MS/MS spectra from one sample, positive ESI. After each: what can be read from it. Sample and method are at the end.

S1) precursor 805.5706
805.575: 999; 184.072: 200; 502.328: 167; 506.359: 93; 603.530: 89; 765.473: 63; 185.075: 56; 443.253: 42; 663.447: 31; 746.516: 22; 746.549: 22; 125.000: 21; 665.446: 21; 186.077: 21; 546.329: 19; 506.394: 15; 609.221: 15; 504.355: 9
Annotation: Ion formula probably C42H82N2O10P+. A better scan would help confirm this. (p = 0.68). Observed at 413 s.
Peak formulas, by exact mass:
  125.000: C2H6O4P+
  184.072: C5H15NO4P+
  502.328: C26H49NO6P+
  506.359: C26H53NO6P+
  665.446: C33H66N2O9P+ loss of C9H16O
  746.516: C39H75N2O9P+•
  805.575: C42H82N2O10P+ precursor

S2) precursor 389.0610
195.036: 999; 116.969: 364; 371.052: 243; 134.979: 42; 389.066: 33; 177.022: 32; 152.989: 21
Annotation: Possibly a dimer of the ion at 195.036. Mass differences fit H2O to 371.052. Ranked ion formulas (unconfirmed): C15H15F2N2O6S+ (95% of fragment height). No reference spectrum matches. Observed at 419 s.

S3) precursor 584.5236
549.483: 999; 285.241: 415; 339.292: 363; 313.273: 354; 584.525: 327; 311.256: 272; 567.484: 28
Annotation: The ion is C35H70NO5+. (p = 1.00). Observed at 447 s.
Peak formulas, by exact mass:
  285.241: C17H33O3+
  311.256: C19H35O3+
  313.273: C19H37O3+
  339.292: C21H39O3+
  584.525: C35H70NO5+ precursor

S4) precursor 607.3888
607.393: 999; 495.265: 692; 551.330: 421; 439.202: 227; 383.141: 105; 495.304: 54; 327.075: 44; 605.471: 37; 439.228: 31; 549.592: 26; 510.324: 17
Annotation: Ion C38H56O4P+, likely [M+H]+ of C38H55O4P; structure open. (p = 0.86). Observed at 457 s.
Structure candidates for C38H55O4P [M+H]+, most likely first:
  CC(C)(C)c1ccc(OP(=O)(Oc2ccc(C(C)(C)C)cc2C(C)(C)C)Oc2ccc(C(C)(C)C)cc2C(C)(C)C)cc1 (in silico), p=0.16
  (2-tert-butylphenyl) bis(2,4-ditert-butylphenyl) phosphate, CC(C)(C)c1ccc(OP(=O)(Oc2ccccc2C(C)(C)C)Oc2ccc(C(C)(C)C)cc2C(C)(C)C)c(C(C)(C)C)c1, p=0.04
  other, p=0.80
Peak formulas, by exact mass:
  383.141: C22H24O4P+
  439.202: C26H32O4P+ loss of C12H24
  495.265: C30H40O4P+ loss of C8H16
  495.304: C31H44O3P+ loss of C7H12O
  551.330: C34H48O4P+ loss of C4H8
  607.393: C38H56O4P+ precursor

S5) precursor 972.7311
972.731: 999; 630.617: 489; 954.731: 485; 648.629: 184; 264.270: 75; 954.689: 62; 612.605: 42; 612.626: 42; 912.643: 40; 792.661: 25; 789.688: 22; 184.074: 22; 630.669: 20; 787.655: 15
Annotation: A weak lead: Hex2Cer 42:2;O2, C54H101NO13, [M+H]+. (p = 0.57). Observed at 461 s.
Peak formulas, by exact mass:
  264.270: C18H34N+
  612.626: C39H82NO3+
  630.617: C42H80NO2+
  648.629: C42H82NO3+
  792.661: C44H90NO10+ loss of C10H12O3
  954.731: C54H100NO12+ loss of H2O
  972.731: C54H102NO13+ precursor

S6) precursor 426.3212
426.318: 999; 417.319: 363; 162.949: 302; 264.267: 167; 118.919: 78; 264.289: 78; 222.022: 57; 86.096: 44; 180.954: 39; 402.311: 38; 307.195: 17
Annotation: Mass differences fit C6H10O5 to 264.267. Low-mass fragments fit 86.096 C5H12N+. No formula scored well. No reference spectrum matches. Observed at 462 s.

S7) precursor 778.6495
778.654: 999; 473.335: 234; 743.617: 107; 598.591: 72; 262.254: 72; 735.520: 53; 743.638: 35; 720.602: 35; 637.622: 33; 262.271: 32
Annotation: Mass differences fit H2O + NH3 to 743.617, C6H12O6 to 598.591. No formula scored well. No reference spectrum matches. Observed at 467 s.

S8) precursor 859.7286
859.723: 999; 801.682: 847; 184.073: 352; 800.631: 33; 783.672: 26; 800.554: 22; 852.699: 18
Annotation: Ion C49H100N2O7P+, likely [M+H]+ of C49H99N2O7P; structure open. (p = 0.74). Observed at 478 s.
Peak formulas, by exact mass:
  184.073: C5H15NO4P+
  801.682: C46H94N2O6P+ loss of C3H6O
  859.723: C49H100N2O7P+ precursor

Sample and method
Species named by the depositors: Homo sapiens/Rattus norvegicus
Method: QTOF positive mode
Project: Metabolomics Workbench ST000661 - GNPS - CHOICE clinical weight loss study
